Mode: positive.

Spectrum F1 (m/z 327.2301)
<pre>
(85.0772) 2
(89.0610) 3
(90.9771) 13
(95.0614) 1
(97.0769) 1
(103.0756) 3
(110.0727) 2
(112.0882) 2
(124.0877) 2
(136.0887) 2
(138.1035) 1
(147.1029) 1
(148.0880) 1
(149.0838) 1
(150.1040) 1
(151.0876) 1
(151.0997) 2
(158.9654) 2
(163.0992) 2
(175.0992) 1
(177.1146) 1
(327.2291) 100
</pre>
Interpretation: Best ion formula, uncertain: C20H32NaO2+. Another ion of the same compound would help confirm this. RT = 593 s

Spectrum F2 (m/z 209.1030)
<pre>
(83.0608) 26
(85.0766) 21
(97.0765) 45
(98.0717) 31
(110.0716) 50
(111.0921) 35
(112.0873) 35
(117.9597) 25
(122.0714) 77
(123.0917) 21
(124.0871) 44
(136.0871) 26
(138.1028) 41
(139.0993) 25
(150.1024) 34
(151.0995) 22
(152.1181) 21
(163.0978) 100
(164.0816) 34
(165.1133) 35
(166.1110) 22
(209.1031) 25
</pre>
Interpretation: Best ion formula, uncertain: C9H13N4O2+. RT = 593 s.
Annotated peaks: 83.0608: C4H7N2+; 85.0766: C4H9N2+; 97.0765: C5H9N2+; 98.0717: C4H8N3+; 110.0716: C5H8N3+ (C4H5NO2 lost); 111.0921: C6H11N2+ (C3H2N2O2 lost); 112.0873: C5H10N3+ (C4H3NO2 lost); 122.0714: C6H8N3+ (C3H5NO2 lost); 123.0917: C7H11N2+ (C2H2N2O2 lost); 124.0871: C6H10N3+ (C3H3NO2 lost); 136.0871: C7H10N3+ (C2H3NO2 lost); 138.1028: C7H12N3+ (C2HNO2 lost); 139.0993: C6H11N4+ (C3H2O2 lost); 150.1024: C8H12N3+ (CHNO2 lost); 163.0978: C8H11N4+ (CH2O2 lost); 164.0816: C8H10N3O+ (CH3NO lost); 165.1133: C8H13N4+ (CO2 lost); 209.1031: precursor

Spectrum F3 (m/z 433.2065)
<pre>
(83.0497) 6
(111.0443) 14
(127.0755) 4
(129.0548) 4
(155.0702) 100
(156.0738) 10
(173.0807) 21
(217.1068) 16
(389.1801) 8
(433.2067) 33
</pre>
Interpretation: Tentatively 1,4,7,14,17,20-hexaoxacyclohexacosane-8,13,21,26-tetrone, O=C1CCCCC(=O)OCCOCCOC(=O)CCCCC(=O)OCCOCCO1 (C20H32O10, [M+H]+). Class: Carboxylic acids and derivatives. RT = 594 s.
Structure candidates for C20H32O10 [M+H]+, most likely first: 0.67 1,4,7,14,17,20-hexaoxacyclohexacosane-8,13,21,26-tetrone, O=C1CCCCC(=O)OCCOCCOC(=O)CCCCC(=O)OCCOCCO1; 0.33 none of these
Annotated peaks: 83.0497: C5H7O+; 111.0443: C6H7O2+; 127.0755: C7H11O2+; 129.0548: C6H9O3+; 155.0702: C8H11O3+; 173.0807: C8H13O4+; 433.2067: precursor

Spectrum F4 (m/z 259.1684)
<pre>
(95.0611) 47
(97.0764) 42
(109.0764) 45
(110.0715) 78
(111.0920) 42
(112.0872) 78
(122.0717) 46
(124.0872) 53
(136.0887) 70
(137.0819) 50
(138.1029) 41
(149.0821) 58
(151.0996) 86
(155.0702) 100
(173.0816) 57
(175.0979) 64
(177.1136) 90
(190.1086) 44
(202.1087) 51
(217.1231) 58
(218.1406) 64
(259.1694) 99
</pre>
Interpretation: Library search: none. No confident formula. Mass differences fit C3H6 to 217.1231. Fragments with one fitting formula: 138.1029 C7H12N3+, 124.0872 C6H10N3+, 122.0717 C6H8N3+, 112.0872 C5H10N3+, 111.0920 C6H11N2+, 110.0715 C5H8N3+, 109.0764 C6H9N2+, 97.0764 C5H9N2+, 95.0611 C5H7N2+. Possible markers: 110.0715 (histidine immonium). RT = 594 s

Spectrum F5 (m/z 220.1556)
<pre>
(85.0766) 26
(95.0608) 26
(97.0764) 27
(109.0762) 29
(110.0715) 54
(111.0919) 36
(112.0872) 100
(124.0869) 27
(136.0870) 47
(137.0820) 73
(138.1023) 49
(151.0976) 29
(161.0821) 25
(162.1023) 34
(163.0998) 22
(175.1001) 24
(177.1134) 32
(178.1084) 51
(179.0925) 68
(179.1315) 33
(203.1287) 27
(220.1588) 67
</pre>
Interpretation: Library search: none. No confident formula. Mass differences fit C2H7N to 175.1001, C3H9N to 161.0821. Fragments with one fitting formula: 136.0870 C7H10N3+, 124.0869 C6H10N3+, 112.0872 C5H10N3+, 111.0919 C6H11N2+, 110.0715 C5H8N3+, 109.0762 C6H9N2+, 97.0764 C5H9N2+, 95.0608 C5H7N2+, 85.0766 C4H9N2+. Possible markers: 110.0715 (histidine immonium). RT = 595 s

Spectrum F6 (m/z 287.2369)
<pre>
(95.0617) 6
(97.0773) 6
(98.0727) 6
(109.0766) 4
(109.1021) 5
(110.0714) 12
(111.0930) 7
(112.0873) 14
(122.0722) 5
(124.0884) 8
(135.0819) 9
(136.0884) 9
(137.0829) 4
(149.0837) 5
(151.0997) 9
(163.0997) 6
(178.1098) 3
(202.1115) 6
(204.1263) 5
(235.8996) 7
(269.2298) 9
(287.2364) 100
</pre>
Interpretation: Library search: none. No confident formula. Fragments with one fitting formula: 135.0819 C9H11O+, 109.1021 C8H13+. RT = 595 s

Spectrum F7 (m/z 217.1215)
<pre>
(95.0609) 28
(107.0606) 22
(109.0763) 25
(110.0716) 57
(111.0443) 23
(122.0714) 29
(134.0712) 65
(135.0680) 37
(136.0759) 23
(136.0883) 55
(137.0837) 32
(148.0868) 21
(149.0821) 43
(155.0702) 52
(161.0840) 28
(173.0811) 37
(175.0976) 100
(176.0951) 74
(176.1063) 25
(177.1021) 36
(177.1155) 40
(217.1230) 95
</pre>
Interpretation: Best ion formula, uncertain: C14H17O2+. The call may need more than this one scan. Some main peaks are unassigned, so the spectrum may be mixed. RT = 595 s

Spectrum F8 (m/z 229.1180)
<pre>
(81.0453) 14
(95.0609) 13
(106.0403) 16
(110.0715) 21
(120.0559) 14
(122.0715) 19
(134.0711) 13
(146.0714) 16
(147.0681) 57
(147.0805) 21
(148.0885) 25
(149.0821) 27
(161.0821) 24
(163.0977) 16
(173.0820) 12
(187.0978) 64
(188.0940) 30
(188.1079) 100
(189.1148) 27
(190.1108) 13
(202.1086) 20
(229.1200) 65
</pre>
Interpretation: Best ion formula, uncertain: C11H13N6+. RT = 595 s.
Annotated peaks: 81.0453: C4H5N2+; 95.0609: C5H7N2+; 106.0403: C5H4N3+; 110.0715: C5H8N3+; 120.0559: C6H6N3+; 122.0715: C6H8N3+; 134.0711: C7H8N3+ (C4H5N3 lost); 146.0714: C8H8N3+ (C3H5N3 lost); 147.0681: C7H7N4+ (C4H6N2 lost); 147.0805: C8H9N3+•; 148.0885: C8H10N3+ (C3H3N3 lost); 149.0821: C7H9N4+ (C4H4N2 lost); 161.0821: C8H9N4+ (C3H4N2 lost); 163.0977: C8H11N4+ (C3H2N2 lost); 187.0978: C10H11N4+ (CH2N2 lost); 188.0940: C9H10N5+ (C2H3N lost); 189.1148: C10H13N4+ (CN2 lost); 229.1200: precursor

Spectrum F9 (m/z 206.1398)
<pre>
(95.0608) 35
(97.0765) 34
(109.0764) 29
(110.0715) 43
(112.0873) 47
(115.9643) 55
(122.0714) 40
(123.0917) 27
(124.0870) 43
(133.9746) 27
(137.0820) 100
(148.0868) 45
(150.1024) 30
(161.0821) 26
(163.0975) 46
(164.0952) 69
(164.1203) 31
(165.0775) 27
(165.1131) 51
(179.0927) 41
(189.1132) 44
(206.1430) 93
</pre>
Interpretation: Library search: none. No confident formula. Mass differences fit C2H7N to 161.0821. Fragments with one fitting formula: 124.0870 C6H10N3+, 123.0917 C7H11N2+, 122.0714 C6H8N3+, 112.0873 C5H10N3+, 110.0715 C5H8N3+, 109.0764 C6H9N2+, 97.0765 C5H9N2+, 95.0608 C5H7N2+. Possible markers: 110.0715 (histidine immonium). RT = 596 s

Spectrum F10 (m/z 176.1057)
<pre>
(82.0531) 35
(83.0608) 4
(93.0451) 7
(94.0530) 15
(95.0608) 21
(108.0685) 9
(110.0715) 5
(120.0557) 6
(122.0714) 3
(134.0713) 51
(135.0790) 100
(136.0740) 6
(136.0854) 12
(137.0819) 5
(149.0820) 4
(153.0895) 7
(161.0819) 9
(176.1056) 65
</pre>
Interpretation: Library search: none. No confident formula. Fragments with one fitting formula: 134.0713 C7H8N3+, 120.0557 C6H6N3+. RT = 597 s

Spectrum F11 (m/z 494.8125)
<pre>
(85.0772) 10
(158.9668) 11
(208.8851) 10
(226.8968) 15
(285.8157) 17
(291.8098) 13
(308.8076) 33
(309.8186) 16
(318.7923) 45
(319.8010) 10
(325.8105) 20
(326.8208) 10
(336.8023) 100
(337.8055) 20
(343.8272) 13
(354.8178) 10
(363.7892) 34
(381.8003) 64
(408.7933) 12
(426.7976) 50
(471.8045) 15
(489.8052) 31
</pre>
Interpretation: Reads as inorganic or metal-containing ion. RT = 597 s

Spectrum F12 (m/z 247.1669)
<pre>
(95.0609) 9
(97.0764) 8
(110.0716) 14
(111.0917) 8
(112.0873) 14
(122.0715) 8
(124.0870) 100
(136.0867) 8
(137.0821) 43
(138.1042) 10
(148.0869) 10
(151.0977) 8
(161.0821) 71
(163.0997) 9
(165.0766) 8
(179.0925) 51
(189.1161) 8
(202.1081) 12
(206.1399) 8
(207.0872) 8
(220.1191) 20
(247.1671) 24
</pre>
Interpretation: Best ion formula, uncertain: C12H19N6+. The call may need more than this one scan. RT = 598 s.
Annotated peaks: 95.0609: C5H7N2+; 97.0764: C5H9N2+; 110.0716: C5H8N3+; 111.0917: C6H11N2+; 112.0873: C5H10N3+; 122.0715: C6H8N3+; 124.0870: C6H10N3+; 136.0867: C7H10N3+; 137.0821: C6H9N4+; 138.1042: C7H12N3+; 148.0869: C8H10N3+ (C4H9N3 lost); 151.0977: C7H11N4+ (C5H8N2 lost); 161.0821: C8H9N4+ (C4H10N2 lost); 206.1399: C10H16N5+ (C2H3N lost); 247.1671: precursor

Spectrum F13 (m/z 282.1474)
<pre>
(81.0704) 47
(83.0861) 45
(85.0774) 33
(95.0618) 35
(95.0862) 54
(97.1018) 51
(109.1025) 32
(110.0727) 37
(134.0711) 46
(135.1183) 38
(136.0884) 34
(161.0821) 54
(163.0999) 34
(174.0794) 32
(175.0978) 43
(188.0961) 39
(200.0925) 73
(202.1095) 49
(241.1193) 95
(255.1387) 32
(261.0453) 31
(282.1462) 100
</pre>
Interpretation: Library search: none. No confident formula. Mass differences fit HCN to 255.1387. Fragments with one fitting formula: 134.0711 C7H8N3+, 109.1025 C8H13+, 97.1018 C7H13+, 95.0862 C7H11+, 83.0861 C6H11+, 81.0704 C6H9+. RT = 598 s

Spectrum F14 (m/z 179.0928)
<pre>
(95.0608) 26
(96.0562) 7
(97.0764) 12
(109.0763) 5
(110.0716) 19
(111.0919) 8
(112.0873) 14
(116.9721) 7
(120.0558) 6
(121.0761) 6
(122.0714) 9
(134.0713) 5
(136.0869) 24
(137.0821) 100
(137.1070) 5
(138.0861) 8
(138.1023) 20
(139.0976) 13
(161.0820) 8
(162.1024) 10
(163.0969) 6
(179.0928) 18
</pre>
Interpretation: Likely formula C8H10N4O ([M+H]+, ion C8H11N4O+). RT = 599 s.
Annotated peaks: 95.0608: C5H7N2+ (C3H4N2O lost); 96.0562: C4H6N3+ (C4H5NO lost); 97.0764: C5H9N2+ (C3H2N2O lost); 109.0763: C6H9N2+ (C2H2N2O lost); 110.0716: C5H8N3+ (C3H3NO lost); 111.0919: C6H11N2+ (C2N2O lost); 112.0873: C5H10N3+ (C3HNO lost); 120.0558: C6H6N3+ (C2H5NO lost); 121.0761: C7H9N2+ (CH2N2O lost); 122.0714: C6H8N3+ (C2H3NO lost); 134.0713: C7H8N3+ (CH3NO lost); 136.0869: C7H10N3+ (HNCO lost); 137.0821: C6H9N4+ (C2H2O lost); 161.0820: C8H9N4+ (H2O lost); 179.0928: precursor

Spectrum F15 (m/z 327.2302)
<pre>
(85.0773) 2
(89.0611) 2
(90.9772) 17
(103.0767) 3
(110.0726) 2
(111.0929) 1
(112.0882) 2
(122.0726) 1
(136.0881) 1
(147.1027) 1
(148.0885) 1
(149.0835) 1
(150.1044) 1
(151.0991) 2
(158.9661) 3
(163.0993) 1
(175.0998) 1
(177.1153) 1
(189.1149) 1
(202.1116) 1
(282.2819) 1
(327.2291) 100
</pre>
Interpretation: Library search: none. No confident formula. Fragments with one fitting formula: 147.1027 C7H15O3+, 111.0929 C6H11N2+, 103.0767 C5H11O2+. RT = 599 s

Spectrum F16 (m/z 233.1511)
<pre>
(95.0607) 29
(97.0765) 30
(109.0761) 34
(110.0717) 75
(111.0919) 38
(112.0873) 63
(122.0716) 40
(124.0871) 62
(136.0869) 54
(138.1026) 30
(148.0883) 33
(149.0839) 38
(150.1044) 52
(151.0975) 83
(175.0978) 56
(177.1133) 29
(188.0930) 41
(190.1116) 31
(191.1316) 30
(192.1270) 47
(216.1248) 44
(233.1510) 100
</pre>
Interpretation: Best ion formula, uncertain: C11H17N6+. Another ion of the same compound would help confirm this. RT = 599 s.
Annotated peaks: 95.0607: C5H7N2+; 97.0765: C5H9N2+; 109.0761: C6H9N2+; 110.0717: C5H8N3+; 111.0919: C6H11N2+; 112.0873: C5H10N3+; 122.0716: C6H8N3+; 124.0871: C6H10N3+; 136.0869: C7H10N3+ (C4H7N3 lost); 138.1026: C7H12N3+ (C4H5N3 lost); 148.0883: C8H10N3+ (C3H7N3 lost); 151.0975: C7H11N4+ (C4H6N2 lost); 175.0978: C9H11N4+ (C2H6N2 lost); 188.0930: C9H10N5+ (C2H7N lost); 216.1248: C11H14N5+ (NH3 lost); 233.1510: precursor

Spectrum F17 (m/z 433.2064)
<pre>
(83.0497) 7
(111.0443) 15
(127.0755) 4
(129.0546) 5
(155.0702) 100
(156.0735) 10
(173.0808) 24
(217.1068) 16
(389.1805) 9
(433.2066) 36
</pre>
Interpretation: Tentatively 1,4,7,14,17,20-hexaoxacyclohexacosane-8,13,21,26-tetrone, O=C1CCCCC(=O)OCCOCCOC(=O)CCCCC(=O)OCCOCCO1 (C20H32O10, [M+H]+). Class: Carboxylic acids and derivatives. RT = 600 s.
Structure candidates for C20H32O10 [M+H]+, most likely first: 0.67 1,4,7,14,17,20-hexaoxacyclohexacosane-8,13,21,26-tetrone, O=C1CCCCC(=O)OCCOCCOC(=O)CCCCC(=O)OCCOCCO1; 0.33 none of these
Annotated peaks: 83.0497: C5H7O+; 111.0443: C6H7O2+; 127.0755: C7H11O2+; 129.0546: C6H9O3+; 155.0702: C8H11O3+; 173.0808: C8H13O4+; 389.1805: C18H29O9+ (C2H4O lost); 433.2066: precursor

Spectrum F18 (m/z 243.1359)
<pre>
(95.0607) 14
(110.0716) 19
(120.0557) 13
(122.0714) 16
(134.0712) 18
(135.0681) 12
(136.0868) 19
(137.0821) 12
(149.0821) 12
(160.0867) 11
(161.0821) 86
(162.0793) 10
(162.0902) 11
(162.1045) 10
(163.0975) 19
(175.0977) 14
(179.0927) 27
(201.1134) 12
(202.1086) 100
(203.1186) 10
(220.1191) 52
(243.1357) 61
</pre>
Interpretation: Ion formula C12H15N6+; adduct and structure open. Another ion of the same compound would help confirm this. RT = 601 s.
Annotated peaks: 95.0607: C5H7N2+; 110.0716: C5H8N3+; 120.0557: C6H6N3+; 122.0714: C6H8N3+; 134.0712: C7H8N3+; 135.0681: C6H7N4+; 136.0868: C7H10N3+; 137.0821: C6H9N4+; 149.0821: C7H9N4+ (C5H6N2 lost); 161.0821: C8H9N4+ (C4H6N2 lost); 162.0902: C8H10N4+•; 175.0977: C9H11N4+ (C3H4N2 lost); 201.1134: C11H13N4+ (CH2N2 lost); 243.1357: precursor

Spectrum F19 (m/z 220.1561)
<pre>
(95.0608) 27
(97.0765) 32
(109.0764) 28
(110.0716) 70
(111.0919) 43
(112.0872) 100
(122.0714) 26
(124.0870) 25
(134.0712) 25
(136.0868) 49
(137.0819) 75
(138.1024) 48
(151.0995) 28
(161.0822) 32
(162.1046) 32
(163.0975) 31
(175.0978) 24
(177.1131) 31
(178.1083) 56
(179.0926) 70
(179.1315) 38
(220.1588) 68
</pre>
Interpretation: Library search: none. No confident formula. Fragments with one fitting formula: 138.1024 C7H12N3+, 136.0868 C7H10N3+, 134.0712 C7H8N3+, 124.0870 C6H10N3+, 122.0714 C6H8N3+, 112.0872 C5H10N3+, 111.0919 C6H11N2+, 110.0716 C5H8N3+, 109.0764 C6H9N2+, 97.0765 C5H9N2+, 95.0608 C5H7N2+. Possible markers: 110.0716 (histidine immonium). RT = 601 s

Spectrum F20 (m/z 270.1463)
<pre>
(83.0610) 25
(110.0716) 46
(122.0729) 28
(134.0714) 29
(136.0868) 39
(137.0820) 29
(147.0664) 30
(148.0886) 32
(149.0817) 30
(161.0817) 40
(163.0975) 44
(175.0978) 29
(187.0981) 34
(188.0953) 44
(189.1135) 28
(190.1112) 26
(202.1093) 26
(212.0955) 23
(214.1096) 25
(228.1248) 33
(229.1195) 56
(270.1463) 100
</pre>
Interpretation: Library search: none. No confident formula. Fragments with one fitting formula: 136.0868 C7H10N3+, 134.0714 C7H8N3+, 110.0716 C5H8N3+, 83.0610 C4H7N2+. Possible markers: 110.0716 (histidine immonium). RT = 601 s

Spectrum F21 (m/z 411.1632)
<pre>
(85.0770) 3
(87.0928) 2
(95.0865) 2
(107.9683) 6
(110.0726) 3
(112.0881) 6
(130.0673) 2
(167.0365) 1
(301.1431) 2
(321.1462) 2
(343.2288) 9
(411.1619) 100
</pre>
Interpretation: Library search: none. No confident formula. Fragments with one fitting formula: 95.0865 C7H11+, 87.0928 C4H11N2+, 85.0770 C4H9N2+. RT = 601 s

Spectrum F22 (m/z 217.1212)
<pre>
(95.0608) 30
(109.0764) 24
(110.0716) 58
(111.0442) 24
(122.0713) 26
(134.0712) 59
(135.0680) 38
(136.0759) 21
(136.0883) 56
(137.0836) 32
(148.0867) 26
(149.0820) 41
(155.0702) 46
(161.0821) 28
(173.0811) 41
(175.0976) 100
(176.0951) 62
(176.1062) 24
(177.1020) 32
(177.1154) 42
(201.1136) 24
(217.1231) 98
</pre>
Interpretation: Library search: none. No confident formula. Fragments with one fitting formula: 134.0712 C7H8N3+, 122.0713 C6H8N3+, 110.0716 C5H8N3+, 109.0764 C6H9N2+, 95.0608 C5H7N2+. Possible markers: 110.0716 (histidine immonium). RT = 601 s

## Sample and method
Organism: Homo sapiens
MS platform: Q Exactive
Study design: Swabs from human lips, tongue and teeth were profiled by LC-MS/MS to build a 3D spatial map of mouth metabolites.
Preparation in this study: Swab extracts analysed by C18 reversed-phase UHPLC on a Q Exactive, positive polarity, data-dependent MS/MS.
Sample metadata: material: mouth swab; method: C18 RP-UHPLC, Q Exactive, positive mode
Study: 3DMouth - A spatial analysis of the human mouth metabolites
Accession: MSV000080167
